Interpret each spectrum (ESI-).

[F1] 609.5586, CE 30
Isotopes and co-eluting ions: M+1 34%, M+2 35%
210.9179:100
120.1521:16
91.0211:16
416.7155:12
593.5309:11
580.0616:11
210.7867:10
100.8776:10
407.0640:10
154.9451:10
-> Reads as inorganic or metal-containing ion. RT = 886 s

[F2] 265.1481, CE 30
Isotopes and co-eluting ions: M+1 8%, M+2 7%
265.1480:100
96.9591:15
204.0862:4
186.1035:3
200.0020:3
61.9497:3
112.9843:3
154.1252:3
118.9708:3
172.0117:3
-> C12H25O4S-; most likely C12H26O4S as [M-H]-. No structure assigned. RT = 907 s

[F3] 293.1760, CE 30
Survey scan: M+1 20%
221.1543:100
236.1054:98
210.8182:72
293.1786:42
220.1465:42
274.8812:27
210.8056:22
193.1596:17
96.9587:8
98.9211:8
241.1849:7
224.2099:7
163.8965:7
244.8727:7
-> C17H25O4-; most likely C17H26O4 as [M-H]-. No structure assigned. This scan alone may not settle the call. RT = 901 s.
Structure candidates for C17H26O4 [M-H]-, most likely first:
0.33 CC(C)(C)C1=CC(O)(CCC(=O)O)C=C(C(C)(C)C)C1=O
0.04 CCOC(=O)C1=CC(O)(C(C)(C)C)C(=O)C(C(C)(C)C)=C1
0.04 (3,5-ditert-butyl-4-hydroxyphenyl) 3-hydroxypropanoate, CC(C)(C)c1cc(OC(=O)CCO)cc(C(C)(C)C)c1O
0.59 something else

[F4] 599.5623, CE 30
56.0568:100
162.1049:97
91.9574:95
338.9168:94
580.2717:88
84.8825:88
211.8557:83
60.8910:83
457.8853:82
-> Reads as inorganic or metal-containing ion. The spectrum may be mixed. RT = 901 s

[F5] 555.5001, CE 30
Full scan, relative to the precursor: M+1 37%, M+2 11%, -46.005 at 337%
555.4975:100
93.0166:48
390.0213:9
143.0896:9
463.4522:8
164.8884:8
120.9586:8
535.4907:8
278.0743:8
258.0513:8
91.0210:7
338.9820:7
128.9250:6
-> Best ion formula, uncertain: C34H67O5-. This ion alone may not settle the call. RT = 902 s

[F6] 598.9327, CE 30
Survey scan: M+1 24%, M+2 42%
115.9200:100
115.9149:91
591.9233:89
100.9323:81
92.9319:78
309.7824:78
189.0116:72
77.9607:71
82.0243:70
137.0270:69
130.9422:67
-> Reads as inorganic or metal-containing ion. RT = 901 s

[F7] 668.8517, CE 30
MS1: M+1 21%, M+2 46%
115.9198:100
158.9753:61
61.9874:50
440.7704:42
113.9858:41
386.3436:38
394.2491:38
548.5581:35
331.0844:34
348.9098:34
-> Reads as inorganic or metal-containing ion. RT = 890 s

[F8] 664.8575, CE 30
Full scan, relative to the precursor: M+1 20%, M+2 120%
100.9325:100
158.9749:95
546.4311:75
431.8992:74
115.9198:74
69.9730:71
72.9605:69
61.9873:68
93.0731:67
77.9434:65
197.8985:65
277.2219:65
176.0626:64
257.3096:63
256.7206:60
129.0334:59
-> Reads as inorganic or metal-containing ion. RT = 893 s

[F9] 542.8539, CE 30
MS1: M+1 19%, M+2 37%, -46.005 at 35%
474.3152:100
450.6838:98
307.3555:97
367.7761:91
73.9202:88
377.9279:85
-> Reads as inorganic or metal-containing ion. RT = 903 s

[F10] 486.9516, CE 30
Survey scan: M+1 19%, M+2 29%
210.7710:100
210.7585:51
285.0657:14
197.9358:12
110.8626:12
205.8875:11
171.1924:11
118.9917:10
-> Reads as inorganic or metal-containing ion. RT = 894 s

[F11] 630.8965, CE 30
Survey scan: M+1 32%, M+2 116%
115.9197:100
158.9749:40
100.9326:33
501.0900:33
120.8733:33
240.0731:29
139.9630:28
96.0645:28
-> Reads as inorganic or metal-containing ion. RT = 906 s

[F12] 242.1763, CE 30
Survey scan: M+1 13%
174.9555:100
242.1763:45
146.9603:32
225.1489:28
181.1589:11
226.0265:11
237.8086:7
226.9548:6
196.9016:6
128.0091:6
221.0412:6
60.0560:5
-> Best ion formula, uncertain: C13H24NO3-. The call may need more than this one scan. Some main peaks are unassigned, so the spectrum may be mixed. RT = 887 s

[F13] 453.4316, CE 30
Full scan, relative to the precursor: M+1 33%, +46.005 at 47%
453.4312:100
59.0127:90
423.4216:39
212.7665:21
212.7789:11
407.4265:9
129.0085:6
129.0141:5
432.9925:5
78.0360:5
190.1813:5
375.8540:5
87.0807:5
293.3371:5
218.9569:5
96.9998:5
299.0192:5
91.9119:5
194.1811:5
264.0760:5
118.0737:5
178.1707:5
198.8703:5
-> Best ion formula, uncertain: C29H57O3-. RT = 892 s

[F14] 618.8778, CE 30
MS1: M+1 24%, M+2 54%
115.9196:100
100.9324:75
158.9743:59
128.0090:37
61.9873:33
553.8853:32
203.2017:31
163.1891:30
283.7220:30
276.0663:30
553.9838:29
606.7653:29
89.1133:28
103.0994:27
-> Reads as inorganic or metal-containing ion. RT = 905 s

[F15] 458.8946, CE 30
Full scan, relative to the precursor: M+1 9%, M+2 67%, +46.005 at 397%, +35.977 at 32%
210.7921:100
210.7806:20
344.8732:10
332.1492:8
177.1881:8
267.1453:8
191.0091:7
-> Reads as inorganic or metal-containing ion. RT = 904 s

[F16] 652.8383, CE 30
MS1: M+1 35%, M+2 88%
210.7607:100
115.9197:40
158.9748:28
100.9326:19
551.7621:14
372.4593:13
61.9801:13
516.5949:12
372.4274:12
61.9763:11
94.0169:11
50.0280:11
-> Reads as inorganic or metal-containing ion. RT = 901 s

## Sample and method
Acquired on: Thermo Q Exactive HF-X Orbitrap
Preparation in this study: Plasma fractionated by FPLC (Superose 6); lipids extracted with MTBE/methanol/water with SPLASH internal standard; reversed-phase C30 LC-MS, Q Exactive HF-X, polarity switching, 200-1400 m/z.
Sample: method: reversed phase C30, polarity switching; run type: pooled QC; material: Blood (plasma); sec fraction: QC Pool; chromatography: Reversed phase; Thermo Accucore C30 (150 x 2.1 mm, 2.6 µm)
Dataset: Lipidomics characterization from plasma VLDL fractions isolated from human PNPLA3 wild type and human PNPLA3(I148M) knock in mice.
